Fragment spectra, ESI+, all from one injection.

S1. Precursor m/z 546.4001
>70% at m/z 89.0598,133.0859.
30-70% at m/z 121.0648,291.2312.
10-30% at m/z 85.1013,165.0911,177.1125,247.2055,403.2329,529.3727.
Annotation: [M+NH4]+ of C29H52O8; a weak lead is CCCCCCCCCc1ccc(OCCOCCOCCOCCOCCOCCOCCO)cc1 or something close to it. (p = 0.52). tR 10.7 min.
Structure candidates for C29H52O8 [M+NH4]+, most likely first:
  22% CCCCCCCCCc1ccc(OCCOCCOCCOCCOCCOCCOCCO)cc1
  18% CCCCCCC(C)(C)c1ccc(OCCOCCOCCOCCOCCOCCOCCO)cc1
  60% other

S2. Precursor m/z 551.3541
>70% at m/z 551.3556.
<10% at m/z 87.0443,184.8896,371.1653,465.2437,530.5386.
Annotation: Likely formula C29H52O8 ([M+Na]+, ion C29H52NaO8+). A better scan would help confirm this. (p = 0.91). tR 10.7 min.
Structure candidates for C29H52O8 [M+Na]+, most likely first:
  44% CCCCCCC(C)(C)c1ccc(OCCOCCOCCOCCOCCOCCOCCO)cc1
  3% CCC(C)(C)CC(C)(C)c1ccc(OCCOCCOCCOCCOCCOCCOCCO)cc1 (in silico)
  53% other

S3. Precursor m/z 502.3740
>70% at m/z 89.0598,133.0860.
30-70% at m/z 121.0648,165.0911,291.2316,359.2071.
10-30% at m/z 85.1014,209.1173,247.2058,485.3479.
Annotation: [M+NH4]+ of C27H48O7; a weak lead is CCCCCCCCCc1ccc(OCCOCCOCCOCCOCCOCCO)cc1 or something close to it. (p = 0.51). tR 10.7 min.
Structure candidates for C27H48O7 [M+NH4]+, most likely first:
  21% CCCCCCC(C)(C)c1ccc(OCCOCCOCCOCCOCCOCCO)cc1
  14% CCCCCCCCCc1ccc(OCCOCCOCCOCCOCCOCCO)cc1
  65% other

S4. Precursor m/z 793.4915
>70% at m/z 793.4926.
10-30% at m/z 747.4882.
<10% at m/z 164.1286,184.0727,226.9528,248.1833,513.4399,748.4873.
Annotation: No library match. Formula: undetermined. Precursor loses CH2O2 to 747.4882. tR 10.7 min.

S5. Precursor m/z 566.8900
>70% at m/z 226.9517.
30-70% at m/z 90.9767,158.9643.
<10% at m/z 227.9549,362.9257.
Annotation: Likely inorganic or metal-containing ion. (p = 0.80). tR 10.7 min.

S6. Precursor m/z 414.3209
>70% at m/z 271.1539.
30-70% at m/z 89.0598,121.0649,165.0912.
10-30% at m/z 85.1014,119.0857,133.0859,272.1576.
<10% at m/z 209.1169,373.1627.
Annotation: Likely formula C23H40O5 ([M+NH4]+, ion C23H44NO5+). (p = 0.97). tR 10.7 min.
Structure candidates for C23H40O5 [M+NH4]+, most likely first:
  30% CCCCCCC(C)(C)c1ccc(OCCOCCOCCOCCO)cc1
  70% other

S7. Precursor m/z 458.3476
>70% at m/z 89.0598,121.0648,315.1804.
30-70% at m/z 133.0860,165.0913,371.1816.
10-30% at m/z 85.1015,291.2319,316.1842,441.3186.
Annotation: [M+NH4]+ of C25H44O6; a weak lead is CCCCCCCCCc1ccc(OCCOCCOCCOCCOCCO)cc1 or something close to it. (p = 0.51). tR 10.7 min.
Structure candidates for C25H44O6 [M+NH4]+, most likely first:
  28% CCCCCCC(C)(C)c1ccc(OCCOCCOCCOCCOCCO)cc1
  14% CCCCCCCCCc1ccc(OCCOCCOCCOCCOCCO)cc1
  58% other

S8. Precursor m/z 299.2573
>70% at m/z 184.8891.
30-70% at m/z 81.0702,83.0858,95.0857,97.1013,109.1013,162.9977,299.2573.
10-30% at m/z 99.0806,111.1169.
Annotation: Likely formula C18H34O3 ([M+H]+, ion C18H35O3+). A better scan would help confirm this. (p = 0.72). tR 10.7 min.
Structure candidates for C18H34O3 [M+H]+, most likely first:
  25% FA 18:1+1O, CCCCCCCCC1OC1CCCCCCCC(=O)O
  4% 10-Oxooctadecanoic acid, CCCCCCCCC(=O)CCCCCCCCC(=O)O
  3% 12-Oxooctadecanoic acid, CCCCCCC(=O)CCCCCCCCCCC(=O)O
  68% other

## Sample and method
Mass spectrometer: Q Exactive
Run type: blank
Method: positive mode
Data set: Marine DOM Hawaii K-Bay Survey
Keywords: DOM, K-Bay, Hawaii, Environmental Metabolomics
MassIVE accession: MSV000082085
